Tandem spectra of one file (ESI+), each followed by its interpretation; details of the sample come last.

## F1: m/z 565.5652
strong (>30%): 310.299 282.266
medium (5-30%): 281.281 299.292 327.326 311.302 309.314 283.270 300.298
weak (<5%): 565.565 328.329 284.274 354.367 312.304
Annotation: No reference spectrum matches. Tentative formulas, best first: C36H73N2O2+ (score 0.09, explains 76%). Elutes at 11.3 min.

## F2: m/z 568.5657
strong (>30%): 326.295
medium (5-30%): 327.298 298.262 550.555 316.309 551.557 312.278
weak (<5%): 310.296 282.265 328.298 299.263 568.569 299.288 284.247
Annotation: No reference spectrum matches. Tentative formulas, best first: C36H74NO3+ (score 0.68, explains 32%). The first would be C36H73NO3 as [M+H]+. Losses from the precursor: H2O to 550.555. Elutes at 11.5 min.

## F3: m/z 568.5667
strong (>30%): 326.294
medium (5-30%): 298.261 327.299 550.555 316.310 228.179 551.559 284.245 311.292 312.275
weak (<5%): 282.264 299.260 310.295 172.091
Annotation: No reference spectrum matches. Tentative formulas, best first: C36H74NO3+ (score 0.61, explains 29%). The first would be C36H73NO3 as [M+H]+. Under C36H74NO3+: assigned ions: 550.555 C36H72NO2+, 311.292 C20H39O2+. Losses from the precursor: H2O to 550.555. Elutes at 11.6 min.

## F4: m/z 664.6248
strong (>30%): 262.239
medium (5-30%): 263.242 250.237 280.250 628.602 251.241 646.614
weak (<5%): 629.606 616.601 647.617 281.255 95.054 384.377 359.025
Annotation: Tentatively the lipid Cer 42:2;O3 (C42H81NO4, [M+H]+). Elutes at 11.8 min.
Annotated peaks: 262.239 C14H32NO3+; 616.601 C41H78NO2+; 628.602 C42H78NO2+; 646.614 C42H80NO3+

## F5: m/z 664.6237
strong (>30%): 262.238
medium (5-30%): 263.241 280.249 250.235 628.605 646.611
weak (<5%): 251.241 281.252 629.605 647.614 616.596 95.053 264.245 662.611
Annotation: Tentatively the lipid Cer 42:2;O3 (C42H81NO4, [M+H]+). Elutes at 11.9 min.
Annotated peaks: 262.238 C14H32NO3+; 628.605 C42H78NO2+; 646.611 C42H80NO3+

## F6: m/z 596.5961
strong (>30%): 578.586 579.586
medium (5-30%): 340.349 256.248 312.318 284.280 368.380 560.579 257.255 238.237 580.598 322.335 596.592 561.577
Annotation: Likely formula C38H77NO3 ([M+H]+, ion C38H78NO3+). Much of the strong signal is not assigned to this ion. Elutes at 11.9 min.

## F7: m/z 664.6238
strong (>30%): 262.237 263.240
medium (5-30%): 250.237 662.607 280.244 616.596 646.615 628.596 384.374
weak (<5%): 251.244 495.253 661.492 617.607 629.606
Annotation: Tentatively the lipid Cer 42:2;O3 (C42H81NO4, [M+H]+). Elutes at 11.9 min.
Annotated peaks: 262.237 C14H32NO3+; 616.596 C41H78NO2+; 628.596 C42H78NO2+; 646.615 C42H80NO3+

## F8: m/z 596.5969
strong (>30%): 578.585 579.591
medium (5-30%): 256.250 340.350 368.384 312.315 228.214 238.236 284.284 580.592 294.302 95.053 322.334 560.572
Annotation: Likely formula C38H77NO3 ([M+H]+, ion C38H78NO3+). Much of the strong signal is not assigned to this ion. Elutes at 11.9 min.

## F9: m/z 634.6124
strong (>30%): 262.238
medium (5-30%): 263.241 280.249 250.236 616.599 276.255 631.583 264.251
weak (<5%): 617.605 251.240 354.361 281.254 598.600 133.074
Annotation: Tentative composition C41H80NO3+. Elutes at 11.9 min.
Annotated peaks: 262.238 C14H32NO3+; 276.255 C15H34NO3+; 616.599 C41H78NO2+

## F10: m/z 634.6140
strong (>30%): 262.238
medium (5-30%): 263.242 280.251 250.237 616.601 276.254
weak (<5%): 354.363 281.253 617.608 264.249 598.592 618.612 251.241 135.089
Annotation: Tentative composition C41H80NO3+. Elutes at 12.0 min.
Annotated peaks: 262.238 C14H32NO3+; 276.254 C15H34NO3+; 616.601 C41H78NO2+

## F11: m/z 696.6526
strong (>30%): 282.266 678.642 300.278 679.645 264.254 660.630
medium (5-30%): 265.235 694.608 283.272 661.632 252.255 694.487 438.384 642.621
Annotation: Tentative composition C43H86NO5+. Elutes at 12.0 min.
Annotated peaks: 642.621 C43H80NO2+; 660.630 C43H82NO3+; 678.642 C43H84NO4+

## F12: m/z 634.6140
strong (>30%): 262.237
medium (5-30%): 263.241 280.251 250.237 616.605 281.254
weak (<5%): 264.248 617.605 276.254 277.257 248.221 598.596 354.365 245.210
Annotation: Tentative composition C41H80NO3+. Elutes at 12.0 min.
Annotated peaks: 262.237 C14H32NO3+; 616.605 C41H78NO2+

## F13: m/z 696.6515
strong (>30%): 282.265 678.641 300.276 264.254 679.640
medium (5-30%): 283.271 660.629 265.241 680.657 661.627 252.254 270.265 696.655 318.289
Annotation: Tentative composition C43H86NO5+. Much of the strong signal is not assigned to this ion. Elutes at 12.0 min.

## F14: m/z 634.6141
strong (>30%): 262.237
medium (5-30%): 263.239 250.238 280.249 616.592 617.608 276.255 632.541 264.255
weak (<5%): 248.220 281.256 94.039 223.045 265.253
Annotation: Tentative composition C41H80NO3+. Elutes at 12.1 min.
Annotated peaks: 248.220 C13H30NO3+; 262.237 C14H32NO3+; 276.255 C15H34NO3+

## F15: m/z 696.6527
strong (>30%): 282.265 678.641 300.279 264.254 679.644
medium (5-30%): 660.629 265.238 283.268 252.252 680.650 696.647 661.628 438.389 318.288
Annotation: Tentative composition C43H86NO5+. Elutes at 12.1 min.
Annotated peaks: 438.389 C27H52NO3+; 660.629 C43H82NO3+; 678.641 C43H84NO4+; 696.647 C43H86NO5+ (precursor)

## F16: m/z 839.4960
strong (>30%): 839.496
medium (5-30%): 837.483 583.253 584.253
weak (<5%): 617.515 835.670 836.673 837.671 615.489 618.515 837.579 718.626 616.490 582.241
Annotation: Tentative composition C46H72NaO12+. Class: Steroids and steroid derivatives. A better scan would help confirm this. Elutes at 12.1 min.
Annotated peaks: 583.253 C30H40NaO10+; 839.496 C46H72NaO12+ (precursor)

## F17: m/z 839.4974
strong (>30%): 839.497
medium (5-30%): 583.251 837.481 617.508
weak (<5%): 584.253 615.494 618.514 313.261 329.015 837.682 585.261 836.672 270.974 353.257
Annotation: Tentative composition C46H72NaO12+. Class: Steroids and steroid derivatives. Elutes at 12.1 min.
Annotated peaks: 353.257 C17H37O7+; 583.251 C30H40NaO10+; 585.261 C30H42NaO10+; 839.497 C46H72NaO12+ (precursor)

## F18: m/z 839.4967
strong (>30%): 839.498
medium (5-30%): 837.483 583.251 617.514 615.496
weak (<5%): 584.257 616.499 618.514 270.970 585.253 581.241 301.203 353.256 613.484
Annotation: Tentative composition C46H72NaO12+. Elutes at 12.1 min.

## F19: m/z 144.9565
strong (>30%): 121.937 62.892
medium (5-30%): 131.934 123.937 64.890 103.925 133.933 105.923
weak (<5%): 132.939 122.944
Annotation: Reads as inorganic or metal-containing ion. Elutes at 12.2 min.

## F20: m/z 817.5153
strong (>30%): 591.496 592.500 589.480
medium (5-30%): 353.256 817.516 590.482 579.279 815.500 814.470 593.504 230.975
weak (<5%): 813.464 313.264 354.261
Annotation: Tentative composition C46H73O12+. Another ion of the same compound would help confirm this. Elutes at 12.2 min.
Annotated peaks: 353.256 C17H37O7+; 579.279 C30H43O11+; 817.516 C46H73O12+ (precursor)

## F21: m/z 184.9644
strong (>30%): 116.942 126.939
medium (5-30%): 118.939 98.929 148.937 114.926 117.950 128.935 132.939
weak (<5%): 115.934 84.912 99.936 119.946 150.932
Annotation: Reads as inorganic or metal-containing ion. Elutes at 12.3 min.

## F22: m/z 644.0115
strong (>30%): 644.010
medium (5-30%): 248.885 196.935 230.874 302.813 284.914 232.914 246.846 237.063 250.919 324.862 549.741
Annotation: Reads as inorganic or metal-containing ion. A better scan would help confirm this. Elutes at 12.4 min.

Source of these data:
Source: Cyanobacteria
MS platform: maXis
Preparation in this study: Extracts and SPE fractions; UltiMate 3000 UPLC, Kinetex 1.7 um C18 column (50x2.1 mm), maXis Impact HD Q-TOF with ESI, Bruker.
Method: C18 reversed phase, ESI, maXis Q-TOF
Study: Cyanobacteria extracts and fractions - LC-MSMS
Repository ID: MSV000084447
